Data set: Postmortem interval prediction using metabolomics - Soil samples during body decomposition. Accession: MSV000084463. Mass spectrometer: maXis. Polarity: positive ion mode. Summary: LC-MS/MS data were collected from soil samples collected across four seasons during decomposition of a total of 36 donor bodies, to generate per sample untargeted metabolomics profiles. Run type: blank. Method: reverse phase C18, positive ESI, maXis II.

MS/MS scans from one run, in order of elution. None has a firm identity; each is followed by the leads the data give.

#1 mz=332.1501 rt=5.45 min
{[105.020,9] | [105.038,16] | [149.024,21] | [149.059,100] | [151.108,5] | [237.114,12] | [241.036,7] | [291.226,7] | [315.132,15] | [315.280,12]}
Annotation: Composition C18H22NO5+; not identified further. This scan alone may not settle the call.
Chance of each structure for C18H18O5 [M+NH4]+: 0.30 Diethylene glycol dibenzoate, O=C(OCCOCCOC(=O)c1ccccc1)c1ccccc1; 0.70 other
Peak assignments: 149.024 = C8H5O3+; 149.059 = C9H9O2+; 237.114 = C13H17O4+ (C5H5NO lost)

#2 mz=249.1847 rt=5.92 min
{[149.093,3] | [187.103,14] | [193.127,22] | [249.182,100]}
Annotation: Best ion formula, uncertain: C16H25O2+. This scan alone may not settle the call.

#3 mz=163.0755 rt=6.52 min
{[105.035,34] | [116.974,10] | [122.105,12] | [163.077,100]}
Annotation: Composition C10H11O2+; not identified further. This scan alone may not settle the call.
Chance of each structure: 0.21 Benzoylacetone, CC(=O)CC(=O)c1ccccc1 as [M+H]+; 0.09 Allyl benzoate, C=CCOC(=O)c1ccccc1 as [M+H]+; 0.08 3-hydroxypropyl benzoate, O=C(OCCCO)c1ccccc1 as [M+H-H2O]+; 0.62 other
Peak assignments: 105.035 = C7H5O+ (C3H6O lost); 163.077 = C10H11O2+ (precursor)

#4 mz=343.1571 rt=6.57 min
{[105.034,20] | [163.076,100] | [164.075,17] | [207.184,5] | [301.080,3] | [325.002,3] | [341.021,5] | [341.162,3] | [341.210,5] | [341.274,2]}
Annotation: Tentatively Di(propylene glycol) dibenzoate, CC(COCC(C)OC(=O)c1ccccc1)OC(=O)c1ccccc1 (C20H22O5, [M+H]+). Likely class: Benzene and substituted derivatives. This scan alone may not settle the call.
Chance of each structure for C20H22O5 [M+H]+: 0.57 Di(propylene glycol) dibenzoate, CC(COCC(C)OC(=O)c1ccccc1)OC(=O)c1ccccc1; 0.10 2-(2-benzoyloxypropoxy)propyl benzoate, CC(COC(=O)c1ccccc1)OCC(C)OC(=O)c1ccccc1; 0.09 3-(3-benzoyloxypropoxy)propyl benzoate, O=C(OCCCOCCCOC(=O)c1ccccc1)c1ccccc1; 0.08 2-(1-benzoyloxypropan-2-yloxy)propyl benzoate, CC(COC(=O)c1ccccc1)OC(C)COC(=O)c1ccccc1; 0.16 other
Peak assignments: 105.034 = C7H5O+; 163.076 = C10H11O2+

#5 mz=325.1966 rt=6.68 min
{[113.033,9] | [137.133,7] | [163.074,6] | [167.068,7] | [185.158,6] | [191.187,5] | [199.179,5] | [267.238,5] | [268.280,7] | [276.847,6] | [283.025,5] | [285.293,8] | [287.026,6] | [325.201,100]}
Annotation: Composition C16H30NaO5+; not identified further. Another ion of the same compound would help confirm this.

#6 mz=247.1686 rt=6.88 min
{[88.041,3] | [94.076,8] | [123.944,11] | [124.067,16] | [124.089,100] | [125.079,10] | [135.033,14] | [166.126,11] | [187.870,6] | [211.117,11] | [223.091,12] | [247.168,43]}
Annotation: Best ion formula, uncertain: C12H19N6+. This scan alone may not settle the call. Some main peaks are unassigned, so the spectrum may be mixed.

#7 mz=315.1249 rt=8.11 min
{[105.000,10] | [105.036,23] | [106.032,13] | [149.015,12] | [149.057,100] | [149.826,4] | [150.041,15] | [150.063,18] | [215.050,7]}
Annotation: Best ion formula, uncertain: C18H19O5+. This scan alone may not settle the call. Some main peaks are unassigned, so the spectrum may be mixed.

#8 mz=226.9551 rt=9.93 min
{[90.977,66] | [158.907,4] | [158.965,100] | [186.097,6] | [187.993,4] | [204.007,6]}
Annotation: Reads as inorganic or metal-containing ion. This scan alone may not settle the call.

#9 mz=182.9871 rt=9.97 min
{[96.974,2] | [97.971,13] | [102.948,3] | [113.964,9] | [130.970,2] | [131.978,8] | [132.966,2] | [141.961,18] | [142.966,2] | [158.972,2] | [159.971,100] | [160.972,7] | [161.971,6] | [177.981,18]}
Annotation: Reads as inorganic or metal-containing ion.
